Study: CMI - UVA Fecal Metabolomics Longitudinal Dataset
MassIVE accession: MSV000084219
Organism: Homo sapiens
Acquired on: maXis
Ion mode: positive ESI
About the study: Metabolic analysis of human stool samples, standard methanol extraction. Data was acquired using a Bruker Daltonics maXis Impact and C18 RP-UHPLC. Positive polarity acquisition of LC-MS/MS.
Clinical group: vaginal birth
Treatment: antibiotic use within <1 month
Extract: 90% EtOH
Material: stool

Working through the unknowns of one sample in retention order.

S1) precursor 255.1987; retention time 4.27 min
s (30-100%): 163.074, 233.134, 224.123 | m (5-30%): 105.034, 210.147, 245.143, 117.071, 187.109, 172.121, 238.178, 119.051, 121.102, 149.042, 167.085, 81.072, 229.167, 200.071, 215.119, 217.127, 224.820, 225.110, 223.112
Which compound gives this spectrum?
No formula scored well. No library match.

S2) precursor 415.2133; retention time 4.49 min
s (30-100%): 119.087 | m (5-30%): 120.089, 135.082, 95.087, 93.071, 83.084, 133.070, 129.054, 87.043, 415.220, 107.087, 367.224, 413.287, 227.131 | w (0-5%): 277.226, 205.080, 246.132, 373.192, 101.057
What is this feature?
Assigned ions: 119.087 C9H11+, 107.087 C8H11+, 95.087 C7H11+, 93.071 C7H9+. Likely formula C24H30O6 ([M+H]+, ion C24H31O6+).
Structure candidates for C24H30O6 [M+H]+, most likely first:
- Austinoneol, C=C1C2(C)CC3=C(C)C4(C=CC(=O)OC4(C)C)CCC3(C)C1(C(=O)OC)C(=O)C2O (20%)
- CCc1ccc(C2OC3COC(c4ccc(CC)cc4)OC3C(C(O)CO)O2)cc1 (9%)
- Dimethyldibenzylidene sorbitol, Cc1ccc(C2OC3COC(c4ccc(C)c(C)c4)OC3C(C(O)CO)O2)cc1C (8%)
- none of these (63%)

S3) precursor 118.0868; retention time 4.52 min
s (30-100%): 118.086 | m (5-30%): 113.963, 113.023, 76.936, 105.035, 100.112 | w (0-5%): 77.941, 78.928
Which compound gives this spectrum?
The ion is C5H12NO2+.

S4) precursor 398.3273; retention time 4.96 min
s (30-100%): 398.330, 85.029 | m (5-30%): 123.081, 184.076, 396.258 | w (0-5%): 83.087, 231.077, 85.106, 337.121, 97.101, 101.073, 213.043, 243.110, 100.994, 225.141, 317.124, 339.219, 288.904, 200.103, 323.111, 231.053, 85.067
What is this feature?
Tentative composition C23H44NO4+. Class: Fatty Acyls.

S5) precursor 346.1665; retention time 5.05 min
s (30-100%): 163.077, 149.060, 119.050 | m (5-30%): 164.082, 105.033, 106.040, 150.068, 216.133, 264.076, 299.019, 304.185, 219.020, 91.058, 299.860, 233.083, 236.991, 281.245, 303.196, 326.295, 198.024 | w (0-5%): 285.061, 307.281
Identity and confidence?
The ion is C19H24NO5+. This scan alone may not settle the call.

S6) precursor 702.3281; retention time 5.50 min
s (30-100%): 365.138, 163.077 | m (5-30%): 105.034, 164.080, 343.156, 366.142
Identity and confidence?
Tentative composition C40H48NO10+. This ion alone may not settle the call.

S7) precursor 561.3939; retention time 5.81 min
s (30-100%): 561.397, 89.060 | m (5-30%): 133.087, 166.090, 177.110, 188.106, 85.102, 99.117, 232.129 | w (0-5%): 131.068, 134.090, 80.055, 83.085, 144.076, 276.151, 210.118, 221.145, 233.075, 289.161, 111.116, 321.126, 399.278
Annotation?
Low-mass fragments fit 133.087 C6H13O3+, 99.117 C7H15+, 89.060 C4H9O2+, 85.102 C6H13+, 83.085 C6H11+. Often a marker: 133.087 (polyethylene glycol unit), 89.060 (polyethylene glycol unit); isomers are possible. No formula scored well. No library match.

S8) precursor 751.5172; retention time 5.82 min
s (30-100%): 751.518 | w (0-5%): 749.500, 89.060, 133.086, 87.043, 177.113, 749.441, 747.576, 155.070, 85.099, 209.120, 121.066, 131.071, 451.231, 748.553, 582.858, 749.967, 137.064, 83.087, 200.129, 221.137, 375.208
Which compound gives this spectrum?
Tentative composition C37H76NaO13+. This ion alone may not settle the call.
